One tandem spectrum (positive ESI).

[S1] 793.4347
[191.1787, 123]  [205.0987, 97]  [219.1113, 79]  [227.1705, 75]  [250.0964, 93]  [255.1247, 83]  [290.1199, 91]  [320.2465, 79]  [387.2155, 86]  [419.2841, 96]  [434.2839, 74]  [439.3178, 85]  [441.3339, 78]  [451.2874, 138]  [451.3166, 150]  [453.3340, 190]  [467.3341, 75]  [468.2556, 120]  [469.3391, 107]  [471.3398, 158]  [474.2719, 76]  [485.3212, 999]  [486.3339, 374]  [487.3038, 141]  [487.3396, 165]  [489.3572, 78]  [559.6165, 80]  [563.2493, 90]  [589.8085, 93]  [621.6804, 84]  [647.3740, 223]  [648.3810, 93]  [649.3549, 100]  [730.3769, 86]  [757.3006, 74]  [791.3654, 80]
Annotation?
Best ion formula, uncertain: C40H66NaO14+. Confidence 0.78. Eluted at 4.1 min.
Fragment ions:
- 191.1787 = C14H23+
- 439.3178 = C27H44NaO3+
- 451.3166 = C28H44NaO3+
- 485.3212 = C28H46NaO5+
- 486.3339 = C30H46O5+•
- 489.3572 = C30H49O5+
- 647.3740 = C34H56NaO10+ (loss of C6H10O4)

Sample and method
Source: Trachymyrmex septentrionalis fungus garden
Mass spectrometer: maXis
Extract: dichloromethane/methanol
Material: fungus garden
Method: C18 reversed phase, ESI, maXis Q-TOF
Title: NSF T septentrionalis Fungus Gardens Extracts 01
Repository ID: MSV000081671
